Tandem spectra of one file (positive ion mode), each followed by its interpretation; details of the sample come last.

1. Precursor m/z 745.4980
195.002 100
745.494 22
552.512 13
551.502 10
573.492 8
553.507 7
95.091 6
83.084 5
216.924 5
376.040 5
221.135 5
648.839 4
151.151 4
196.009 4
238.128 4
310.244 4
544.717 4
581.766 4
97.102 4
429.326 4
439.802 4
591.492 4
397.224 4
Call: Ion C38H75NaO10P+, likely [M+Na]+ of C38H75O10P; structure open. Likely class: Glycerophospholipids. (p = 0.78). RT 467 s.
Peak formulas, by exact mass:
  m/z 83.084 C6H11+
  m/z 97.102 C7H13+
  m/z 221.135 C17H17+
  m/z 429.326 C24H45O6+
  m/z 745.494 C38H75NaO10P+ precursor

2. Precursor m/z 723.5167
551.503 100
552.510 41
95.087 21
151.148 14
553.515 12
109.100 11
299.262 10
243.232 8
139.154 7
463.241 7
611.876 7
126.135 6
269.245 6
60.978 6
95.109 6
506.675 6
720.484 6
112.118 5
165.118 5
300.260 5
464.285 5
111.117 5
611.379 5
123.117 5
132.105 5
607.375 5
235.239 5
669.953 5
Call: Ion C38H76O10P+, likely [M+H]+ of C38H75O10P; structure open. Likely class: Glycerophospholipids. (p = 0.88). RT 527 s.
Peak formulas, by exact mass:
  m/z 95.087 C7H11+
  m/z 109.100 C8H13+
  m/z 111.117 C8H15+
  m/z 123.117 C9H15+
  m/z 151.148 C11H19+
  m/z 243.232 C15H31O2+
  m/z 299.262 C18H35O3+

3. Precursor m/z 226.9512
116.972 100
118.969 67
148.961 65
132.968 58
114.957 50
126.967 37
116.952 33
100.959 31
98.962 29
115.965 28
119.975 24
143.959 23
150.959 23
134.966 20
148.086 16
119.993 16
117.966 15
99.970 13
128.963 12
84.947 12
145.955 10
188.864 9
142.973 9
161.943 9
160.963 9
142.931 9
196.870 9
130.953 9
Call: Reads as inorganic or metal-containing ion. (p = 0.80). RT 601 s.

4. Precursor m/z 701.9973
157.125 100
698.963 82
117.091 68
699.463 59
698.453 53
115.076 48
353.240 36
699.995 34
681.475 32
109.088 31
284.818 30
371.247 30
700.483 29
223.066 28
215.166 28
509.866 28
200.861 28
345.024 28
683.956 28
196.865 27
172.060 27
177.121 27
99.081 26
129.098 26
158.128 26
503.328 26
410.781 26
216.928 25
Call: No confident match or formula. RT 569 s.

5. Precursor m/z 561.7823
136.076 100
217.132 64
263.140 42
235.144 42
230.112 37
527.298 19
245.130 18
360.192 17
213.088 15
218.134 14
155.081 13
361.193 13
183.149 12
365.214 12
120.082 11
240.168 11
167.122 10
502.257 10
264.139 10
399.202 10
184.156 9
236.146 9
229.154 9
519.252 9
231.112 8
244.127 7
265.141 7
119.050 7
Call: Unassigned. RT 298 s.

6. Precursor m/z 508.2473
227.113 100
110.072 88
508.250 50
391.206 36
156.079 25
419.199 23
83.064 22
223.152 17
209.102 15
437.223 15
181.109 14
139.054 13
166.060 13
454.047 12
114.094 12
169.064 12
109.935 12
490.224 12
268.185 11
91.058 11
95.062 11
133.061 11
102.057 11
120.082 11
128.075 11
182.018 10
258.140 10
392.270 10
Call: Ion formula probably C22H34N7O7+. This scan alone may not settle the call. (p = 0.83). RT 110 s.
Peak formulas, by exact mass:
  m/z 95.062 C5H7N2+
  m/z 102.057 C4H8NO2+
  m/z 110.072 C5H8N3+
  m/z 120.082 C8H10N+
  m/z 133.061 C4H9N2O3+
  m/z 139.054 C11H7+
  m/z 223.152 C6H19N6O3+
  m/z 258.140 C6H20N5O6+
  m/z 392.270 C20H34N5O3+
  m/z 419.199 C20H27N4O6+
  m/z 508.250 C22H34N7O7+ precursor

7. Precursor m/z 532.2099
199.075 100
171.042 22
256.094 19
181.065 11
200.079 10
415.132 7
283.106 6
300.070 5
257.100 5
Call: Formula candidates: C27H35NO8P+ (score 0.08, explains 94%). RT 361 s.

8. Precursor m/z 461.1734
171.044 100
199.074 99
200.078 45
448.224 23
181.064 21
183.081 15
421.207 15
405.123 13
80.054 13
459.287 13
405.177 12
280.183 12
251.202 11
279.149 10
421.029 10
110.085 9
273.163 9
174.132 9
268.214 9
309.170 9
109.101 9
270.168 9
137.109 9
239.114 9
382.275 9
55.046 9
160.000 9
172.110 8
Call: Low-mass fragments fit 137.109 C8H13N2+. Formula candidates: C19H30KN6O3S+ (score 0.08, explains 83%). RT 391 s.

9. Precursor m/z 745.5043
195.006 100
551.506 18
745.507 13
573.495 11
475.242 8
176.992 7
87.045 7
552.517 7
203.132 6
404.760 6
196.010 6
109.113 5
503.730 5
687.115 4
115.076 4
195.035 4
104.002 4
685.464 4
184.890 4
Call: Ion formula probably C38H75NaO10P+. RT 558 s.
Peak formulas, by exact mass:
  m/z 87.045 C4H7O2+
  m/z 115.076 C6H11O2+
  m/z 176.992 C3H7NaO5P+
  m/z 475.242 C21H41NaO8P+
  m/z 573.495 C37H65O4+
  m/z 745.507 C38H75NaO10P+ precursor

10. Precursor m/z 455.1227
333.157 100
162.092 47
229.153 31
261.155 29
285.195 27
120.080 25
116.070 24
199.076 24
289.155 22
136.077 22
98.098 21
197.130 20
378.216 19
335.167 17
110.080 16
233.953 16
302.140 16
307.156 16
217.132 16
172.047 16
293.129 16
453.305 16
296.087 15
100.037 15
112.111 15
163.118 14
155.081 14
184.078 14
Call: [M+Na]+ of C21H24N2O6S; best candidate, uncertain: CCOc1ccc2ccccc2c1C(=O)NC(C(=O)O)C1NC(C(=O)O)C(C)(C)S1. Another ion of the same compound would help confirm this. (p = 0.57). RT 325 s.
Peak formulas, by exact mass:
  m/z 98.098 C6H12N+
  m/z 100.037 C2H7NNaO2+
  m/z 112.111 C7H14N+
  m/z 116.070 C5H10NO2+
  m/z 136.077 C8H10NO+
  m/z 162.092 C10H12NO+
  m/z 333.157 C19H22N2NaO2+

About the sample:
Mass spectrometer: maxis
Study design: Untargeted metabolomics of two growth media, cation-adjusted Mueller-Hinton broth and RPMI, each with or without Staphylococcus aureus. The design compares culture against medium-only controls in each medium.
Preparation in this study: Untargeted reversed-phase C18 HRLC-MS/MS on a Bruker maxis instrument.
Run type: medium control
Medium: RPMI
Data set: UCSD U01 iARM Preliminary Metabolomics Untargeted RP-C18
